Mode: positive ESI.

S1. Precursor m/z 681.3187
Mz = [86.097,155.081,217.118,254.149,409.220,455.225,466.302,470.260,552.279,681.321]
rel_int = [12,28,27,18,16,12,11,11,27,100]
label = ["C5H12N+","C7H11N2O2+","","C12H20N3O3+","","","","","C27H39N5NaO6+","C32H46N6NaO9+ (precursor)"]
Assignment: [M+Na]+ of C32H46N6O9; a weak lead is CC(NC(=O)C(N)C(C)C)C(=O)N1CCCC1C(=O)NC(Cc1ccccc1)C(=O)N1CCCC1C(=O)NC(CCC(=O)O)C(=O)O or something close to it. Another ion of the same compound would help confirm this. (p = 0.60). Observed at 110 s.

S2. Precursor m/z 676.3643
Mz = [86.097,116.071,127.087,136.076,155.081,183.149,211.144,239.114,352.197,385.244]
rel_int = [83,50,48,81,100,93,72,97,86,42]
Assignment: Low-mass fragments fit 155.081 C7H11N2O2+, 136.076 C8H10NO+, 127.087 C6H11N2O+, 116.071 C5H10NO2+, 86.097 C5H12N+. No formula scored well. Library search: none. Observed at 110 s.

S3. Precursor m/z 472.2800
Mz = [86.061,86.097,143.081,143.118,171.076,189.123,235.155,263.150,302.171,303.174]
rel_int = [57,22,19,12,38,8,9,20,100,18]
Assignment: Low-mass fragments fit 171.076 C7H11N2O3+, 143.118 C7H15N2O+, 143.081 C6H11N2O2+, 86.097 C5H12N+, 86.061 C4H8NO+. No formula scored well. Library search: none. Observed at 110 s.

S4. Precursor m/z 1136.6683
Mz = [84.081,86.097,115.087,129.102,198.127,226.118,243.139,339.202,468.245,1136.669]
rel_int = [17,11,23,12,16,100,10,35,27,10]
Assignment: Low-mass fragments fit 129.102 C6H13N2O+, 115.087 C5H11N2O+, 86.097 C5H12N+, 84.081 C5H10N+. No formula scored well. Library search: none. Observed at 113 s.

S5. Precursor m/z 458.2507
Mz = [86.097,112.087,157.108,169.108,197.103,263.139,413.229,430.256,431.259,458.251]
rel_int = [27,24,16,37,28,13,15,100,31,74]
label = ["C5H12N+","C5H10N3+","C6H13N4O+","C7H13N4O+","C8H13N4O2+","C14H19N2O3+","C21H29N6O3+ loss of CH3NO","C21H32N7O3+ loss of CO","","C22H32N7O4+ (precursor)"]
Assignment: Likely formula C22H31N7O4 ([M+H]+, ion C22H32N7O4+). (p = 0.70). Observed at 113 s.

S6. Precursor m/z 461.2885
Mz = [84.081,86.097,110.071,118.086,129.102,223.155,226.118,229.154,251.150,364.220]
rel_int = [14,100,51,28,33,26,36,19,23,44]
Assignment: Low-mass fragments fit 129.102 C6H13N2O+, 118.086 C5H12NO2+, 110.071 C5H8N3+, 86.097 C5H12N+, 84.081 C5H10N+. No formula scored well. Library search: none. Observed at 114 s.

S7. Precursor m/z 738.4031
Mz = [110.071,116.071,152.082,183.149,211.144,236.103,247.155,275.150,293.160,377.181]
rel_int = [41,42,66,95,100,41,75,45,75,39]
label = ["C5H8N3+","C5H10NO2+","C7H10N3O+","C10H19N2O+","C11H19N2O2+","C11H14N3O3+","","","",""]
Assignment: Likely formula C34H55N7O11 ([M+H]+, ion C34H56N7O11+). (p = 0.73). Observed at 114 s.
Chance of each structure for C34H55N7O11 [M+H]+: CC(C)CC(NC(=O)C1CCCN1C(=O)C(CC(C)C)NC(=O)C(Cc1cnc[nH]1)NCC(=O)C(O)C(O)C(O)CO)C(=O)N1CCCC1C(=O)O (in silico): 0.13 | something else: 0.87

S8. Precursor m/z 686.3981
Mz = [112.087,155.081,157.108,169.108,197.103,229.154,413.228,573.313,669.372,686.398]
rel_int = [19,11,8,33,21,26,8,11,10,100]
label = ["C5H10N3+","C7H11N2O2+","C6H13N4O+","C7H13N4O+","C8H13N4O2+","C11H21N2O3+","","C27H41N8O6+","C33H49N8O7+ loss of NH3","C33H52N9O7+ (precursor)"]
Assignment: [M+H]+ of C33H51N9O7; a weak lead is CCC(C)C(NC(=O)C1CCCN1C(=O)C(Cc1ccccc1)NC(=O)C1CCCN1C(=O)CNC(=O)C(N)CCCNC(=N)N)C(=O)O or something close to it. (p = 0.68). Observed at 115 s.
Chance of each structure for C33H51N9O7 [M+H]+: CCC(C)C(NC(=O)C1CCCN1C(=O)C(Cc1ccccc1)NC(=O)C1CCCN1C(=O)CNC(=O)C(N)CCCNC(=N)N)C(=O)O: 0.68 | something else: 0.32

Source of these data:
MS platform: Q-Exactive
Preparation in this study: Methanol extracts of Rothia isolates analysed by non-targeted LC-MS/MS on a Q-Exactive.
Extract: methanol
Run type: medium control
Dataset: Rothia Isolates
Accession: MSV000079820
